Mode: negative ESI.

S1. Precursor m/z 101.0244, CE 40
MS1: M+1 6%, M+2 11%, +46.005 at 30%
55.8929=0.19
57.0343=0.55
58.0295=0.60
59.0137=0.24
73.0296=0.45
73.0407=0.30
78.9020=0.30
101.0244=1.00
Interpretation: Composition C4H5O3-; not identified further. A better scan would help confirm this. Retention time: 20.5 min.

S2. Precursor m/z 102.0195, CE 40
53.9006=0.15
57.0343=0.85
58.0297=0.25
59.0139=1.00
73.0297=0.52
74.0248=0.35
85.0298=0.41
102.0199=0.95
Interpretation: Composition C3H4NO3-; not identified further. A better scan would help confirm this. Retention time: 20.5 min.

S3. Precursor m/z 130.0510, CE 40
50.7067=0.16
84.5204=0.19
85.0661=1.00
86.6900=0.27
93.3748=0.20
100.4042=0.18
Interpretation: Best ion formula, uncertain: C5H8NO3-. A better scan would help confirm this. The spectrum may be mixed. Retention time: 20.5 min.

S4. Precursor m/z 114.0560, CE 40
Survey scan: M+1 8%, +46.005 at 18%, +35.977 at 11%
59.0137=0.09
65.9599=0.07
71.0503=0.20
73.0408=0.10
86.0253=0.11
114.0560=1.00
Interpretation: Likely formula C5H9NO2 ([M-H]-, ion C5H8NO2-). (p = 0.87). Retention time: 20.7 min.
Peak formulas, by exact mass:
m/z 59.0137 C2H3O2- (C3H5N lost)
m/z 71.0503 C4H7O- (HNCO lost)
m/z 86.0253 C3H4NO2- (C2H4 lost)
m/z 114.0560 C5H8NO2- (precursor)
Possible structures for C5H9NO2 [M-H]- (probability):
0.05 Proline, O=C(O)C1CCCN1
0.03 3-methyl-2-oxobutanamide, CC(C)C(=O)C(N)=O
0.03 CC1(C)C(=O)NC1O (in silico)
0.89 something else

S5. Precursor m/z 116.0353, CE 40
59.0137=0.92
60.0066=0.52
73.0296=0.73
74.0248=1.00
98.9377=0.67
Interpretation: Likely formula C4H7NO3 ([M-H]-, ion C4H6NO3-). (p = 0.79) The spectrum may be mixed. Retention time: 20.7 min.
Peak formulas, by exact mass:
m/z 59.0137 C2H3O2- (C2H3NO lost)
m/z 73.0296 C3H5O2- (HNCO lost)
m/z 74.0248 C2H4NO2- (C2H2O lost)

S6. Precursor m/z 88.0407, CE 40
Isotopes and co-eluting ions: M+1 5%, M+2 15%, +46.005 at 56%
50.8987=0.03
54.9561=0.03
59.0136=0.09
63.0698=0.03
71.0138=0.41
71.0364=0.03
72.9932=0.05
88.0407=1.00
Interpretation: Likely formula C3H7NO2 ([M-H]-, ion C3H6NO2-). (p = 0.78). Retention time: 20.9 min.
Peak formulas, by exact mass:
m/z 59.0136 C2H3O2- (CH3N lost)
m/z 71.0138 C3H3O2- (NH3 lost)
m/z 88.0407 C3H6NO2- (precursor)
Possible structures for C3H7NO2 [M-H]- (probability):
0.27 Alanine, CC(N)C(=O)O
0.07 beta-Alanine, NCCC(=O)O
0.66 something else

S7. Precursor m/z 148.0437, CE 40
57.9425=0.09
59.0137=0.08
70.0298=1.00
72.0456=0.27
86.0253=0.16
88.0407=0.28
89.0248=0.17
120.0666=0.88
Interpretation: [M-H]- of C5H11NO2S, probably Methionine, CSCCC(N)C(=O)O. (p = 0.80) The spectrum may be mixed. Retention time: 20.9 min.
Peak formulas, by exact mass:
m/z 59.0137 C2H3O2- acetate or sugar cross-ring ion
m/z 70.0298 C3H4NO- (C2H6OS lost)
m/z 72.0456 C3H6NO- (C2H4OS lost)
m/z 86.0253 C3H4NO2- (C2H6S lost)
m/z 88.0407 C3H6NO2- (C2H4S lost)
Possible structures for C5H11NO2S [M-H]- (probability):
0.80 Methionine, CSCCC(N)C(=O)O
0.20 something else

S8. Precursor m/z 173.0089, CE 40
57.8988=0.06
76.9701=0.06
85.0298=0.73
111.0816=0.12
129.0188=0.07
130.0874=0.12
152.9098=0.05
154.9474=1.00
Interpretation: Composition C6H5O6-; not identified further. Some main peaks are unassigned, so the spectrum may be mixed. The spectrum may be mixed. Retention time: 21.0 min.

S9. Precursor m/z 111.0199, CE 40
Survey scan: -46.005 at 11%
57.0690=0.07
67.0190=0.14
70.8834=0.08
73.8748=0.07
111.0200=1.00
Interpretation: Composition C4H3N2O2-; not identified further. Retention time: 21.1 min.

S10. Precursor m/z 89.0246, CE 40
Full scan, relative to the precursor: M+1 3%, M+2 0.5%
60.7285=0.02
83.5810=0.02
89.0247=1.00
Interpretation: Best ion formula, uncertain: C3H5O3-. A better scan would help confirm this. Retention time: 21.1 min.

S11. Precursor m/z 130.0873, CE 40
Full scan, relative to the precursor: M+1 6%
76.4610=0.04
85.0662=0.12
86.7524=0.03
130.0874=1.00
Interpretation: Composition C6H12NO2-; not identified further. A better scan would help confirm this. (p = 0.96). Retention time: 21.2 min.
Peak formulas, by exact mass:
m/z 85.0662 C5H9O- (CH3NO lost)
m/z 130.0874 C6H12NO2- (precursor)

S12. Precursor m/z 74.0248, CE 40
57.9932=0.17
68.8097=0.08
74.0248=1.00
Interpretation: Composition C2H4NO2-; not identified further. Possibly formed in the source. (p = 0.98). Retention time: 21.2 min.
Peak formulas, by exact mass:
m/z 57.9932 CNO2- (CH4 lost)
m/z 74.0248 C2H4NO2- (precursor)

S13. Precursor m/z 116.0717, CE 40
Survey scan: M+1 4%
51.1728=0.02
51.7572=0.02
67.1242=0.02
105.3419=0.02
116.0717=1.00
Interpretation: Composition C5H10NO2-; not identified further. A better scan would help confirm this. Retention time: 21.4 min.

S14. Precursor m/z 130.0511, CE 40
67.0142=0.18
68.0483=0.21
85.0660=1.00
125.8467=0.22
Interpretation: Best ion formula, uncertain: C5H8NO3-. A better scan would help confirm this. The spectrum may be mixed. Retention time: 21.4 min.

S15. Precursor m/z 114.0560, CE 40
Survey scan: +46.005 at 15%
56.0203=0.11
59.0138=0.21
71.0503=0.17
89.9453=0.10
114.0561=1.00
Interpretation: Likely formula C5H9NO2 ([M-H]-, ion C5H8NO2-). (p = 0.88). Retention time: 21.4 min.
Peak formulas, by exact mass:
m/z 59.0138 C2H3O2- (C3H5N lost)
m/z 71.0503 C4H7O- (HNCO lost)
m/z 114.0561 C5H8NO2- (precursor)

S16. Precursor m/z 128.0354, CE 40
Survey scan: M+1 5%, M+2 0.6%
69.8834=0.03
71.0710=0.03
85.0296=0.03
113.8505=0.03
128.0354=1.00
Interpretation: Best ion formula, uncertain: C5H6NO3-. Retention time: 21.4 min.

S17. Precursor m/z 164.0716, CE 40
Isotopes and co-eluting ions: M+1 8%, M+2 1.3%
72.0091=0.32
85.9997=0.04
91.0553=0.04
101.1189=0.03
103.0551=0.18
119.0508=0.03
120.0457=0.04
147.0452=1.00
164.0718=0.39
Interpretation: [M-H]- of C9H11NO2, probably Phenylalanine, NC(Cc1ccccc1)C(=O)O. (p = 0.74). Retention time: 21.4 min.
Peak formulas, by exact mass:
m/z 72.0091 C2H2NO2- (C7H8 lost)
m/z 103.0551 C8H7- (CH3NO2 lost)
m/z 120.0457 C7H6NO- (C2H4O lost)
m/z 147.0452 C9H7O2- (NH3 lost)
m/z 164.0718 C9H10NO2- (precursor)
Possible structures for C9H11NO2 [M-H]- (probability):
0.74 Phenylalanine, NC(Cc1ccccc1)C(=O)O
0.26 something else

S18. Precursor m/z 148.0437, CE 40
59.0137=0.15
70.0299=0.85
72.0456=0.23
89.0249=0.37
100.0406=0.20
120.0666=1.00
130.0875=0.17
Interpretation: Best ion formula, uncertain: C5H10NO2S-. The spectrum may be mixed. Retention time: 21.7 min.

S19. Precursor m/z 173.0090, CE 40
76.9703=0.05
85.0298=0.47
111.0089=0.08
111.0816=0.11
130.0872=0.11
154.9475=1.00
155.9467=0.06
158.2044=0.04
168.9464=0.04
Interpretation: Composition C6H5O6-; not identified further. This ion alone may not settle the call. Some main peaks are unassigned, so the spectrum may be mixed. The spectrum may be mixed. Retention time: 21.8 min.

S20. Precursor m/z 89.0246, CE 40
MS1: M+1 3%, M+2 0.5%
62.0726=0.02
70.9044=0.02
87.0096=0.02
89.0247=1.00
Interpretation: Composition C3H5O3-; not identified further. A better scan would help confirm this. Retention time: 21.8 min.

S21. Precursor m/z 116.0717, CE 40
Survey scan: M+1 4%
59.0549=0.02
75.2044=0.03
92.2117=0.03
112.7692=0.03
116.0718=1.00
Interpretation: Best ion formula, uncertain: C5H10NO2-. A better scan would help confirm this. Retention time: 21.9 min.

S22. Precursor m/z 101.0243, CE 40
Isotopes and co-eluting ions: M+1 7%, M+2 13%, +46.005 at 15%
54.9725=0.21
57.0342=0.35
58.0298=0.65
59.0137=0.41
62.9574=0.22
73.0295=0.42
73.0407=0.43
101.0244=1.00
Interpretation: Composition C4H5O3-; not identified further. A better scan would help confirm this. Retention time: 21.9 min.

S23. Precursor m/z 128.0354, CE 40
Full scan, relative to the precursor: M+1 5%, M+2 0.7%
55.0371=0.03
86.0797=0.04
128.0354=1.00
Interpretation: Composition C5H6NO3-; not identified further. A better scan would help confirm this. Retention time: 21.9 min.

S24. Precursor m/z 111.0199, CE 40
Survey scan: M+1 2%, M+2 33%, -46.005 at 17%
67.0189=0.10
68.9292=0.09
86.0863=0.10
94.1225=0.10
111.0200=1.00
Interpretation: Composition C4H3N2O2-; not identified further. Retention time: 21.9 min.

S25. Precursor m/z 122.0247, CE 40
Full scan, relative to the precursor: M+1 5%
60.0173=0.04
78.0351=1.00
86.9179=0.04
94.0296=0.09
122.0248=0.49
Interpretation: Tentatively nicotinic acid, O=C(O)c1cccnc1 (C6H5NO2, [M-H]-). (p = 0.53). Retention time: 22.0 min.
Peak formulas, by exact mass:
m/z 78.0351 C5H4N- (CO2 lost)
m/z 94.0296 C5H4NO- (CO lost)
m/z 122.0248 C6H4NO2- (precursor)
Possible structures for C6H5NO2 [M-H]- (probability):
0.53 nicotinic acid, O=C(O)c1cccnc1
0.06 Isonicotinic acid, O=C(O)c1ccncc1
0.06 2-hydroxyazepin-4-one, O=c1cccnc(O)c1
0.35 something else

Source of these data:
Species: Mus musculus
Acquired on: Thermo Q Exactive Orbitrap
Extract: 80% methanol
Material: T cells
This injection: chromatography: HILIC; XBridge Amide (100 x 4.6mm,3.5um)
